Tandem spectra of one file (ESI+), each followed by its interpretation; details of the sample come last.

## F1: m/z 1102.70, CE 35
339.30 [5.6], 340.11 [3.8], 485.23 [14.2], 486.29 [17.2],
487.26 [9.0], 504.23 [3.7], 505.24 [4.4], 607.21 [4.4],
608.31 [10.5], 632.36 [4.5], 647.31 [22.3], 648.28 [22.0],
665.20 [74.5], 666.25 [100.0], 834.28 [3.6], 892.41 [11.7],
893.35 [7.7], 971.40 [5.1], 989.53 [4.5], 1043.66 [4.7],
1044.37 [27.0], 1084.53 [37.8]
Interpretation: Tentatively Aureobasidin A, CCC(C)C1NC(=O)C2CCCN2C(=O)C(Cc2ccccc2)N(C)C(=O)C(Cc2ccccc2)NC(=O)C(C(C)C)N(C)C(=O)C(C(C)CC)OC(=O)C(C(C)(C)O)N(C)C(=O)C(CC(C)C)NC(=O)C(C(C)C)N(C)C1=O or a related isomer (C60H92N8O11, [M+H]+). The selected precursor is its M+1 isotope peak. RT = 14.6 min

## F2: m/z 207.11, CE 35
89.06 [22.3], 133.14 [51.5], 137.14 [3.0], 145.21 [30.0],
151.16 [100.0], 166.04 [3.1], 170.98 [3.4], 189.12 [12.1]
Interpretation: Ion formula probably C11H15N2O2+. Another ion of the same compound would help confirm this. RT = 15.1 min

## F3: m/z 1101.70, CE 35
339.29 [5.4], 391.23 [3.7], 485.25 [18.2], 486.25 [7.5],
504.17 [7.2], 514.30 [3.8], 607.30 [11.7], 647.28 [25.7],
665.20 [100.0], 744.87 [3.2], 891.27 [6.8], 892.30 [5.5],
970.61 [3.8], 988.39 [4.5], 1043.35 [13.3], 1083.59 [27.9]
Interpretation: Tentatively Aureobasidin A, CCC(C)C1NC(=O)C2CCCN2C(=O)C(Cc2ccccc2)N(C)C(=O)C(Cc2ccccc2)NC(=O)C(C(C)C)N(C)C(=O)C(C(C)CC)OC(=O)C(C(C)(C)O)N(C)C(=O)C(CC(C)C)NC(=O)C(C(C)C)N(C)C1=O or a related isomer (C60H92N8O11, [M+H]+). A better scan would help confirm this. RT = 21.2 min.
Candidates for C60H92N8O11 [M+H]+, with the chance of each: Aureobasidin A, CCC(C)C1NC(=O)C2CCCN2C(=O)C(Cc2ccccc2)N(C)C(=O)C(Cc2ccccc2)NC(=O)C(C(C)C)N(C)C(=O)C(C(C)CC)OC(=O)C(C(C)(C)O)N(C)C(=O)C(CC(C)C)NC(=O)C(C(C)C)N(C)C1=O: 52%; CCC(C)C1OC(=O)C(C(C)(C)O)N(C)C(=O)C(CC(C)C)NC(=O)C(C(C)C)N(C)C(=O)C(CC(C)C)NC(=O)C2CCCN2C(=O)C(Cc2ccccc2)N(C)C(=O)C(Cc2ccccc2)NC(=O)C(C(C)C)N(C)C1=O: 11%; CCC(C)C1NC(=O)C2CCCN2C(=O)C(Cc2ccccc2)N(C)C(=O)C(Cc2ccccc2)NC(=O)C(C(C)C)N(C)C(=O)C(C(C)CC)OC(=O)C(C(O)CC)N(C)C(=O)C(CC(C)C)NC(=O)C(C(C)C)N(C)C1=O: 3%; CCC(C)C1NC(=O)C2CCCN2C(=O)C(Cc2ccccc2)N(C)C(=O)C(Cc2ccccc2)NC(=O)C(C(C)C)N(C)C(=O)C(C(C)CC)OC(=O)C(C(C)CO)N(C)C(=O)C(CC(C)C)NC(=O)C(C(C)C)N(C)C1=O: 3%; something else: 31%

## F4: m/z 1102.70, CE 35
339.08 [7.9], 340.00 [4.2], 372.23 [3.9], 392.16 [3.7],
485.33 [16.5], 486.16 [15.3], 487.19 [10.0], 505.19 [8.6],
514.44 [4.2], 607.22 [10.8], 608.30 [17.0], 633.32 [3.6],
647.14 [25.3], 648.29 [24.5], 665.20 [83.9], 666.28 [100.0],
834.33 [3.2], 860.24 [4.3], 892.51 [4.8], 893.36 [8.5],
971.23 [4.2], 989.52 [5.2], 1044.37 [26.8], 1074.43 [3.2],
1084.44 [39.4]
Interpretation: Tentatively Aureobasidin A, CCC(C)C1NC(=O)C2CCCN2C(=O)C(Cc2ccccc2)N(C)C(=O)C(Cc2ccccc2)NC(=O)C(C(C)C)N(C)C(=O)C(C(C)CC)OC(=O)C(C(C)(C)O)N(C)C(=O)C(CC(C)C)NC(=O)C(C(C)C)N(C)C1=O or a related isomer (C60H92N8O11, [M+H]+). The selected precursor is its M+1 isotope peak. RT = 14.4 min

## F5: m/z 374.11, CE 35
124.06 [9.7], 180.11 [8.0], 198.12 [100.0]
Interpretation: Ion formula probably C15H20NO10+. The call may need more than this one scan. RT = 14.6 min

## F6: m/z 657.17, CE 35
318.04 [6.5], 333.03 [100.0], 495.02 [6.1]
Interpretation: Ion formula probably C28H33O18+. A better scan would help confirm this. RT = 20.8 min

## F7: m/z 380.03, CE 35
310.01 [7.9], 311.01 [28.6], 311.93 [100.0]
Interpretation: Reads as inorganic or metal-containing ion. A better scan would help confirm this. RT = 14.4 min

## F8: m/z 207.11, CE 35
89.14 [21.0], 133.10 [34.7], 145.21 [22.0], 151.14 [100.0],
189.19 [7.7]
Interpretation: Ion formula probably C11H15N2O2+. Another ion of the same compound would help confirm this. RT = 15.2 min

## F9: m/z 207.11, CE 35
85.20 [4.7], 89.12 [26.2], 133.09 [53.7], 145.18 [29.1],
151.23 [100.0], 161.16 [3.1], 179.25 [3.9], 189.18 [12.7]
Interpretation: Ion formula probably C11H15N2O2+. Another ion of the same compound would help confirm this. RT = 15.1 min

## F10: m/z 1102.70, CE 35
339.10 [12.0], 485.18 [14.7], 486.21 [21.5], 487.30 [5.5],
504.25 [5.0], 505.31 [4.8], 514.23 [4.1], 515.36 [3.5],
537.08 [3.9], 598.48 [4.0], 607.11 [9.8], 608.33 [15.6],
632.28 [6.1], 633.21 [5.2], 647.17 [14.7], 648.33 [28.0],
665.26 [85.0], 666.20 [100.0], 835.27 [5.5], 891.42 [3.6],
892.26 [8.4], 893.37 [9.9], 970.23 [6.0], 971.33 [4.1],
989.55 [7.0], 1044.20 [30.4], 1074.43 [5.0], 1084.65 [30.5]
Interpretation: Tentatively Aureobasidin A, CCC(C)C1NC(=O)C2CCCN2C(=O)C(Cc2ccccc2)N(C)C(=O)C(Cc2ccccc2)NC(=O)C(C(C)C)N(C)C(=O)C(C(C)CC)OC(=O)C(C(C)(C)O)N(C)C(=O)C(CC(C)C)NC(=O)C(C(C)C)N(C)C1=O or a related isomer (C60H92N8O11, [M+H]+). The selected precursor is its M+1 isotope peak. RT = 14.4 min

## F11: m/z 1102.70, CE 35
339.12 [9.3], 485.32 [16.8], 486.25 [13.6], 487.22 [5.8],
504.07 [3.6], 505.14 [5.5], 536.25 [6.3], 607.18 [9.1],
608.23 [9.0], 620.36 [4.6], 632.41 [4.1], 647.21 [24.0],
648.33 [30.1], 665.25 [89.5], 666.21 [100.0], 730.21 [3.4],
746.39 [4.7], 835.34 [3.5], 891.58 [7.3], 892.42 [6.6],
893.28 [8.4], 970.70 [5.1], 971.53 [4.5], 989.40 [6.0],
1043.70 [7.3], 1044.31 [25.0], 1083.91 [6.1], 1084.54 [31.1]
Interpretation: Tentatively Aureobasidin A, CCC(C)C1NC(=O)C2CCCN2C(=O)C(Cc2ccccc2)N(C)C(=O)C(Cc2ccccc2)NC(=O)C(C(C)C)N(C)C(=O)C(C(C)CC)OC(=O)C(C(C)(C)O)N(C)C(=O)C(CC(C)C)NC(=O)C(C(C)C)N(C)C1=O or a related isomer (C60H92N8O11, [M+H]+). The selected precursor is its M+1 isotope peak. RT = 14.5 min

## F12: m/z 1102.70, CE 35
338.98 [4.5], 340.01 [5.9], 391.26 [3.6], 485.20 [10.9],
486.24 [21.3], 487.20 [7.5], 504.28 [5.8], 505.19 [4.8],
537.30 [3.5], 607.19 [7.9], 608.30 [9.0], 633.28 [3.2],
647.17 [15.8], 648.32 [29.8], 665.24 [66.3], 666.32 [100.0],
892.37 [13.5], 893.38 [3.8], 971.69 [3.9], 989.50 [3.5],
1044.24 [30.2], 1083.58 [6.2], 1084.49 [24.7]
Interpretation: Ion formula probably C56H100N3O18+. The call may need more than this one scan. RT = 16.7 min

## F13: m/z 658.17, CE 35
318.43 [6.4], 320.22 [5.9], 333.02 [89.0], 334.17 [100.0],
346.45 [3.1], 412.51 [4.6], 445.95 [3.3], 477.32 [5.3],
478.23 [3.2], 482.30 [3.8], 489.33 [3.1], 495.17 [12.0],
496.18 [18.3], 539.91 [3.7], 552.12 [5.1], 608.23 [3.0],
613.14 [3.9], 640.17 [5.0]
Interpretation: Ion formula probably C28H33O18+. The selected precursor is its M+1 isotope peak. RT = 20.8 min

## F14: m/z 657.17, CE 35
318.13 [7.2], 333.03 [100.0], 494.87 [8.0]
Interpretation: Ion formula probably C28H33O18+. A better scan would help confirm this. RT = 20.8 min

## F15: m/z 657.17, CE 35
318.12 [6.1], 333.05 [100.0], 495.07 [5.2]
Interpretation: Ion formula probably C28H33O18+. A better scan would help confirm this. RT = 20.7 min

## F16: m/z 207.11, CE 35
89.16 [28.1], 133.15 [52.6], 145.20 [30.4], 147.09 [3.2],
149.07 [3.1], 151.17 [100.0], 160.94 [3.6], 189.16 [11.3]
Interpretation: Ion formula probably C11H15N2O2+. Another ion of the same compound would help confirm this. RT = 15.2 min

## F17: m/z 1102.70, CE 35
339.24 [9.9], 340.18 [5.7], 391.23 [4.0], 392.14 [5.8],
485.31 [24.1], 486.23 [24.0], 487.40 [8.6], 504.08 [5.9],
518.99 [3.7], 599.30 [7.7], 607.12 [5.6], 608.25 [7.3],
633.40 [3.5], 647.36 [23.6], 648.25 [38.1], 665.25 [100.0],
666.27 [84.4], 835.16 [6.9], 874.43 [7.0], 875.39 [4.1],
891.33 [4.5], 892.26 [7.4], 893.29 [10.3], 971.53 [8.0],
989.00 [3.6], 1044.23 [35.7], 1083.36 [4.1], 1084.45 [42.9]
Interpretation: Tentatively Aureobasidin A, CCC(C)C1NC(=O)C2CCCN2C(=O)C(Cc2ccccc2)N(C)C(=O)C(Cc2ccccc2)NC(=O)C(C(C)C)N(C)C(=O)C(C(C)CC)OC(=O)C(C(C)(C)O)N(C)C(=O)C(CC(C)C)NC(=O)C(C(C)C)N(C)C1=O or a related isomer (C60H92N8O11, [M+H]+). The selected precursor is its M+1 isotope peak. RT = 14.6 min

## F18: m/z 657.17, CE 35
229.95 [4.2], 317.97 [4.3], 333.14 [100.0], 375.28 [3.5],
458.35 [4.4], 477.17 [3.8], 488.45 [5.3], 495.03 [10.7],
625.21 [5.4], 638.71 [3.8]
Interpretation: Ion formula probably C28H33O18+. A better scan would help confirm this. RT = 20.9 min

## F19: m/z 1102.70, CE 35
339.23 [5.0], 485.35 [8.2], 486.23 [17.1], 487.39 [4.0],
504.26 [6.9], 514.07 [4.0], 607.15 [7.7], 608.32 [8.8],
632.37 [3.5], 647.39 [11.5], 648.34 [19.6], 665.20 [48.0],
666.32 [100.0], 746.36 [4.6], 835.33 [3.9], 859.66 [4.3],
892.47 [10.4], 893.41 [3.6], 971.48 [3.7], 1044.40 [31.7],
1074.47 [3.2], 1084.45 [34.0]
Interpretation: Tentatively Aureobasidin A, CCC(C)C1NC(=O)C2CCCN2C(=O)C(Cc2ccccc2)N(C)C(=O)C(Cc2ccccc2)NC(=O)C(C(C)C)N(C)C(=O)C(C(C)CC)OC(=O)C(C(C)(C)O)N(C)C(=O)C(CC(C)C)NC(=O)C(C(C)C)N(C)C1=O or a related isomer (C60H92N8O11, [M+H]+). The selected precursor is its M+1 isotope peak. RT = 14.5 min

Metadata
Source given for the study: Spinacia oleracea
Mass spectrometer: LTQ-FT (Thermo Fisher Scientific)
This injection: organism: Spinacia oleracea; treatment: UV cut film; cultivar: Kurohaminstarland; tissue: leaf
